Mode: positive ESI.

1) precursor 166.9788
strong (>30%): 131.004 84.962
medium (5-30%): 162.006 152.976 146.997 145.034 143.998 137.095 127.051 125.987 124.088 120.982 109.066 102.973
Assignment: Probably not a sample metabolite as such: iron adduct ion, FeC6H7O2+. Estimated probability 0.72. RT 448 s.

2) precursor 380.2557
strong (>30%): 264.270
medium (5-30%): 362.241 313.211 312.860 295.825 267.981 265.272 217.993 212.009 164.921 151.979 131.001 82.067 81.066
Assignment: Ion formula C18H39NO5P+; adduct and structure open. Much of the strong signal is not assigned to this ion. RT 453 s.

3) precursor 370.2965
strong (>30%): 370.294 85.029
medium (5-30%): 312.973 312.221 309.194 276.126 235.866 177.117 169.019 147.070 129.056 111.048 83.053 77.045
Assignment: No annotation. RT 453 s.

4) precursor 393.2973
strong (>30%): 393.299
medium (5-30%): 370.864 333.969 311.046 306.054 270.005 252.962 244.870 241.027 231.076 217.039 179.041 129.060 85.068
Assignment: Ion formula probably C22H42NaO4+. Another ion of the same compound would help confirm this. Much of the strong signal is not assigned to this ion. RT 456 s.

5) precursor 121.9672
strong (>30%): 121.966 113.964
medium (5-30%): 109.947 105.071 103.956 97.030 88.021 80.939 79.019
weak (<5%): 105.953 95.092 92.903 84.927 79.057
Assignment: Reads as inorganic or metal-containing ion. This scan alone may not settle the call. Estimated probability 0.78. RT 459 s.

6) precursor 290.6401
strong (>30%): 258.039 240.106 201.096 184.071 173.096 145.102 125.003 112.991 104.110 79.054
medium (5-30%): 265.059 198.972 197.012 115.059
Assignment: Not annotated. RT 465 s.

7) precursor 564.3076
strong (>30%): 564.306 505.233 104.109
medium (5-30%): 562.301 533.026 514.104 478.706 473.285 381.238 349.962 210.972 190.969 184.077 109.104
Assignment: Ion formula probably C28H48NNaO7P+. RT 466 s.

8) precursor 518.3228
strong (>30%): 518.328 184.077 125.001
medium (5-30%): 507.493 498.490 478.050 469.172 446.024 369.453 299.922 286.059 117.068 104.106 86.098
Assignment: Ion formula probably C26H49NO7P+. RT 466 s.

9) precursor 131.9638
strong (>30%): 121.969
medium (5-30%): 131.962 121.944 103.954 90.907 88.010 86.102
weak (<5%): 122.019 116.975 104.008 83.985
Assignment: Reads as inorganic or metal-containing ion. Estimated probability 0.80. RT 466 s.

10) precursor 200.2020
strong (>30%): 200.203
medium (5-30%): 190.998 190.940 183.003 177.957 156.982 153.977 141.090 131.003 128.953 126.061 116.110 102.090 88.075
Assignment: Ion formula probably C12H26NO+. This scan alone may not settle the call. RT 476 s.

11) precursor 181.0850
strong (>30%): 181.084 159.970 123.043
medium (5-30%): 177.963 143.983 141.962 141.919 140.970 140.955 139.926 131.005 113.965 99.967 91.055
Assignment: Unknown. RT 477 s.

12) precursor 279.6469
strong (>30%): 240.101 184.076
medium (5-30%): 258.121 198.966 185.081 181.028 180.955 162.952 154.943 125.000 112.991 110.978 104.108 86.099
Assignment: Unknown. RT 478 s.

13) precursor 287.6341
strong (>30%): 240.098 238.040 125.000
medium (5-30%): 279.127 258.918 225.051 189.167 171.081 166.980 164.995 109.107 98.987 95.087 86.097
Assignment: Unknown. RT 479 s.

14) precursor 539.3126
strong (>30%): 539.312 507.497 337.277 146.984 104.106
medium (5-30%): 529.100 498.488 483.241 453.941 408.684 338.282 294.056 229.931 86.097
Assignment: Unassigned. RT 479 s.

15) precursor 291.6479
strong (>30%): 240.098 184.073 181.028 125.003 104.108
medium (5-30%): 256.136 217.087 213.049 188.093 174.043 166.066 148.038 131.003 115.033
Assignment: No annotation. RT 481 s.

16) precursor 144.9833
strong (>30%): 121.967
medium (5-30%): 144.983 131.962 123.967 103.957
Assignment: Ion formula probably C5H2N2NaS+. This spectrum alone may not be enough to confirm it. Much of the strong signal is not assigned to this ion. RT 482 s.

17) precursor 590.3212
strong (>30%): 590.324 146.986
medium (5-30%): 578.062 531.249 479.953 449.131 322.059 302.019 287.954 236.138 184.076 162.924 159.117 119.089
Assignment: Tentatively the lipid LPC 22:6 (C30H50NO7P, [M+Na]+). RT 482 s.

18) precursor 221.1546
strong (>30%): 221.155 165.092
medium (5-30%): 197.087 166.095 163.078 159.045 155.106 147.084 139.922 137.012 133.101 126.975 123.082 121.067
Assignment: Tentatively 2,2,5,7,8-Pentamethyl-6-chromanol, Cc1c(C)c2c(c(C)c1O)CCC(C)(C)O2 (C14H20O2, [M+H]+). RT 484 s.

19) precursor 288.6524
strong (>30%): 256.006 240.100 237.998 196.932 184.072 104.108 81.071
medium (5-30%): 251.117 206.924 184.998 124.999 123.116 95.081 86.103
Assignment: No annotation. RT 488 s.

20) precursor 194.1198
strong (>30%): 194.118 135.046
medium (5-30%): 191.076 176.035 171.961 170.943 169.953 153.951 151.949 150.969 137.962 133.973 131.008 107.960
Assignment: Mass differences fit C3H9N to 135.046. RT 491 s.

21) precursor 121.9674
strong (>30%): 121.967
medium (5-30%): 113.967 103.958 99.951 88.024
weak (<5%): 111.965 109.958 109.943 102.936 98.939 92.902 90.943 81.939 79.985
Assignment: Reads as inorganic or metal-containing ion. This scan alone may not settle the call. Estimated probability 0.78. RT 497 s.

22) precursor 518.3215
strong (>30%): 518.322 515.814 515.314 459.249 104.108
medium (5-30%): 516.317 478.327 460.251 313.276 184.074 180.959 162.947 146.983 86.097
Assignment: Tentatively the lipid LPC 16:0 (C24H50NO7P, [M+Na]+). Estimated probability 0.67. RT 500 s.
Peak assignments: 86.097: C5H12N+; 104.108: C5H14NO+; 146.983: C2H5NaO4P+; 313.276: C19H37O3+; 459.249: C21H41NaO7P+ (C3H9N lost); 518.322: C24H50NNaO7P+ precursor

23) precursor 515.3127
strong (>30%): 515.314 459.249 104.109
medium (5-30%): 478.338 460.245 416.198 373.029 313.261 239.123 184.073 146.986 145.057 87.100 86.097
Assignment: No annotation. RT 504 s.

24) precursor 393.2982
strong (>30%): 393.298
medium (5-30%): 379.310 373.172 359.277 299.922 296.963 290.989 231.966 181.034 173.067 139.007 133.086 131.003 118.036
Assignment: Ion formula probably C22H42NaO4+. Another ion of the same compound would help confirm this. Much of the strong signal is not assigned to this ion. RT 509 s.

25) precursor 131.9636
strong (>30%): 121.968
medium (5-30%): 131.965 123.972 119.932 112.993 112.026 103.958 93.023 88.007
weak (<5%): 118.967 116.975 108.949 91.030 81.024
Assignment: Reads as inorganic or metal-containing ion. Estimated probability 0.80. RT 511 s.

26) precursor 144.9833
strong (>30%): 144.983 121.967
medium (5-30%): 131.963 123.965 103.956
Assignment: Probably not a sample metabolite as such: chromium adduct ion, CrC2H7NO3+. This scan alone may not settle the call. Estimated probability 0.83. RT 512 s.

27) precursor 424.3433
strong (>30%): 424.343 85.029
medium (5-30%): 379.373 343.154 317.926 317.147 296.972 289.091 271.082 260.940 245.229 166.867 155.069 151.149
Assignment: Ion formula probably C25H46NO4+. RT 512 s.

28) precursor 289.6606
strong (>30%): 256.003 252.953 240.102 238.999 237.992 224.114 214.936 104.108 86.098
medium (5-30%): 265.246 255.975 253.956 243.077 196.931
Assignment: Unknown. RT 514 s.

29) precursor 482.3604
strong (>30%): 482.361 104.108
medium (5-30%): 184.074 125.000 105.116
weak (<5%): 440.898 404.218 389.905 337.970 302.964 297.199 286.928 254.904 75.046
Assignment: Probably LPC O-16:0, C24H52NO6P, as [M+H]+. This scan alone may not settle the call. Estimated probability 0.85. RT 514 s.
Peak assignments: 104.108: C5H14NO+; 125.000: C2H6O4P+; 184.074: C5H15NO4P+; 482.361: C24H53NO6P+ precursor

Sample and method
Organism or sample type: Mus musculus
Mass spectrometer: maXis 4G
Sample: setting: germ-free; dose: 10x dilution; extract: methanol; material: peripheral blood plasma
Study: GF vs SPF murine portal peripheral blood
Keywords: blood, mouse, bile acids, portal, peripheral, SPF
